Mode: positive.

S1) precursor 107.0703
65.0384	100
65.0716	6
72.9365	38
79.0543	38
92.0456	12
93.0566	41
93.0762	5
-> Best ion formula, uncertain: C4H11O3+. A better scan would help confirm this. Much of the strong signal is not assigned to this ion. RT = 743 s

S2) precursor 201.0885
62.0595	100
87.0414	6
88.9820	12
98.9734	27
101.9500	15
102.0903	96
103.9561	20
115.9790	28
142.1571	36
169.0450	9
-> Best ion formula, uncertain: C8H18KO3+. Another ion of the same compound would help confirm this. Much of the strong signal is not assigned to this ion. RT = 744 s

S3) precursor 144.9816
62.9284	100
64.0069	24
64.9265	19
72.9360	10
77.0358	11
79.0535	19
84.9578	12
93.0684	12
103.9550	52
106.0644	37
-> Likely inorganic or metal-containing ion. RT = 744 s

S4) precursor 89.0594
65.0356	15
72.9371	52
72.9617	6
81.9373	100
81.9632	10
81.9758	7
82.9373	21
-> Best ion formula, uncertain: C4H9O2+. Another ion of the same compound would help confirm this. Much of the strong signal is not assigned to this ion. RT = 744 s

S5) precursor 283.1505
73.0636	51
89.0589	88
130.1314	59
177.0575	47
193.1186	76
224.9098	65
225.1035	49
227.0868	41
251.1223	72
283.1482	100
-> Precursor loses C4H8 to 227.0868. Formula: undetermined. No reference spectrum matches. RT = 750 s

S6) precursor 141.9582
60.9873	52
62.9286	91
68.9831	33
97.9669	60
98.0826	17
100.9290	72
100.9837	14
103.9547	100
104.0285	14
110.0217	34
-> Likely inorganic or metal-containing ion. RT = 752 s

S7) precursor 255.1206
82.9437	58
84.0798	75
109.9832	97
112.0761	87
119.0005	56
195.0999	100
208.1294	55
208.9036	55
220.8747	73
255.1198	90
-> Precursor loses C2H4O2 to 195.0999. Formula: undetermined. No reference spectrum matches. RT = 752 s

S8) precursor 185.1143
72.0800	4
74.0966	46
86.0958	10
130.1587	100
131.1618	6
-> Formula: undetermined. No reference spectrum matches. RT = 754 s

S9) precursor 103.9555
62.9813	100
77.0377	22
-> Likely inorganic or metal-containing ion. RT = 755 s

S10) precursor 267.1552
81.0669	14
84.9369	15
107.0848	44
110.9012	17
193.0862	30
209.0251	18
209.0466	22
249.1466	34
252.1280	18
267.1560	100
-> Formula: undetermined. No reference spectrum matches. RT = 755 s

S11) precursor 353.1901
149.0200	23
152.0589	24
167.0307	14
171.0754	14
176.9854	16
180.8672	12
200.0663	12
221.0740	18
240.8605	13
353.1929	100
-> Formula: undetermined. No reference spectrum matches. RT = 758 s

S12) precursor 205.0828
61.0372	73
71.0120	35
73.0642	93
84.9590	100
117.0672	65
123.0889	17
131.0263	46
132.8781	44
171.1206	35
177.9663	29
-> Best ion formula, uncertain: C10H14NaO3+. A better scan would help confirm this. Much of the strong signal is not assigned to this ion. RT = 760 s

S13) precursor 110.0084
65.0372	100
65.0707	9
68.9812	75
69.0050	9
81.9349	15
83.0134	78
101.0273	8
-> Likely inorganic or metal-containing ion. A better scan would help confirm this. RT = 760 s

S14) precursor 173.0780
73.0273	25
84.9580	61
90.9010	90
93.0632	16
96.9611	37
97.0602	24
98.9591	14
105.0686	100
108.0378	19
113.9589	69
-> Formula: undetermined. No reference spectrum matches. RT = 762 s

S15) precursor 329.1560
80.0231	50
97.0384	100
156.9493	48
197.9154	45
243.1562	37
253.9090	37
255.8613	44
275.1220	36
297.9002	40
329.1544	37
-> Precursor loses C3H2O3 to 243.1562. Formula: undetermined. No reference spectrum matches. RT = 763 s

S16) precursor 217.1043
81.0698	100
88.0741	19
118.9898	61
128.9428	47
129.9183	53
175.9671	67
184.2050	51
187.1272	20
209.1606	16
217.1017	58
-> Formula: undetermined. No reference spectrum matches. RT = 765 s

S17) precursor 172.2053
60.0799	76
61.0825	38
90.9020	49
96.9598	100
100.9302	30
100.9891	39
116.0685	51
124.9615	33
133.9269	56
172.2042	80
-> The ion is C11H26N+. A better scan would help confirm this. Much of the strong signal is not assigned to this ion. RT = 766 s

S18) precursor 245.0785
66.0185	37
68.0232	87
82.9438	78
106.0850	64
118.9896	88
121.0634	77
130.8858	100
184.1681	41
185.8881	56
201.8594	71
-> Formula: undetermined. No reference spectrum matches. RT = 768 s

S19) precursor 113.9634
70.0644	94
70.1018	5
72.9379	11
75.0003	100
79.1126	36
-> Likely inorganic or metal-containing ion. A better scan would help confirm this. RT = 768 s

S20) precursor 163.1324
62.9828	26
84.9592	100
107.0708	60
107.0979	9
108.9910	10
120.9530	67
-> Best ion formula, uncertain: C8H19O3+. Much of the strong signal is not assigned to this ion. RT = 771 s

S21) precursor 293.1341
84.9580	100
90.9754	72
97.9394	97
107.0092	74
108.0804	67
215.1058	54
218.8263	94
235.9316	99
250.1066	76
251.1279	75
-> Formula: undetermined. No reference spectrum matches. RT = 771 s

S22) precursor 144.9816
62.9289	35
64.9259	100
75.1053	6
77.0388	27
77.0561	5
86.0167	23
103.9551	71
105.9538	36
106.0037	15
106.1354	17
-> Likely inorganic or metal-containing ion. RT = 774 s

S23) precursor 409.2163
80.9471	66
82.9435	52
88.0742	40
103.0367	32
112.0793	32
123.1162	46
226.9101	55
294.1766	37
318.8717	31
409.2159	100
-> Formula: undetermined. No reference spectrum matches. RT = 777 s

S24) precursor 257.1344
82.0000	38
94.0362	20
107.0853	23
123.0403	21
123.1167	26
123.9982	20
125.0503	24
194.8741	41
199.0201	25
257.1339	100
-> Formula: undetermined. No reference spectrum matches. RT = 779 s

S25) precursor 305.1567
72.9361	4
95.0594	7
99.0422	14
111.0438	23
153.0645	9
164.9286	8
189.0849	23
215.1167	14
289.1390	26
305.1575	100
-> Formula: undetermined. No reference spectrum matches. RT = 779 s

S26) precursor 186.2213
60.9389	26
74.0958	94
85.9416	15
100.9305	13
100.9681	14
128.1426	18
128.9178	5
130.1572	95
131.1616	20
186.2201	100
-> Precursor loses C4H8 to 130.1572. The ion is C12H28N+. A better scan would help confirm this. RT = 782 s

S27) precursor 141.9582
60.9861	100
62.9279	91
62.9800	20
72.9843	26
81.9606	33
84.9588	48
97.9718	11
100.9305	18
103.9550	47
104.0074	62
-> Likely inorganic or metal-containing ion. RT = 782 s

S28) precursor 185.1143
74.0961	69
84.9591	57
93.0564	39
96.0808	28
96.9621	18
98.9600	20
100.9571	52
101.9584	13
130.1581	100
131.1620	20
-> Formula: undetermined. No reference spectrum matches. RT = 784 s

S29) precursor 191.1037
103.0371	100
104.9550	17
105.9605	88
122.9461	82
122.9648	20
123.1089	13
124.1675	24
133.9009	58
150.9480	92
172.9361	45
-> Best ion formula, uncertain: C8H11N6+. Much of the strong signal is not assigned to this ion. RT = 785 s

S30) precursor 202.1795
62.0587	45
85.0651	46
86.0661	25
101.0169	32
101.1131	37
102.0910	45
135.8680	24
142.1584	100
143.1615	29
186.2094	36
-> Precursor loses C2H4O2 to 142.1584. Assigned ions: 142.1584 C9H20N+, 102.0910 C5H12NO+, 85.0651 C5H9O+. Likely formula C11H23NO2 ([M+H]+, ion C11H24NO2+). RT = 787 s

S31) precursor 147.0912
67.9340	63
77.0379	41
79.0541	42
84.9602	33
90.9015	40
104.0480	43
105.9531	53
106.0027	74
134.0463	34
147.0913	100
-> Best ion formula, uncertain: C9H11N2+. A better scan would help confirm this. Much of the strong signal is not assigned to this ion. RT = 790 s

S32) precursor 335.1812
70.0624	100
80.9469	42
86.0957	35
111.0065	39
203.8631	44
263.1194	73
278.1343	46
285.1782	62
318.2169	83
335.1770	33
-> Formula: undetermined. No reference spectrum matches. RT = 790 s

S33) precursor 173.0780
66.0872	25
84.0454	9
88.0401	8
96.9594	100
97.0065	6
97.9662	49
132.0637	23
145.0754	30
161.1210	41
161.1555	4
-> Likely inorganic or metal-containing ion. A better scan would help confirm this. RT = 792 s

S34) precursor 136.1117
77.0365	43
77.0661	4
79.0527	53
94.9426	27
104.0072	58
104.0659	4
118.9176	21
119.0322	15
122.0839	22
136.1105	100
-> The ion is C9H14N+. Much of the strong signal is not assigned to this ion. RT = 795 s

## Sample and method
Sample origin: Homo sapiens
Instrument: 6540 Q-TOF LC/MS
Time: 16 h
Material: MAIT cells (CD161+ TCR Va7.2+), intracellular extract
Treatment: anti-CD3/CD28 antibodies
Project: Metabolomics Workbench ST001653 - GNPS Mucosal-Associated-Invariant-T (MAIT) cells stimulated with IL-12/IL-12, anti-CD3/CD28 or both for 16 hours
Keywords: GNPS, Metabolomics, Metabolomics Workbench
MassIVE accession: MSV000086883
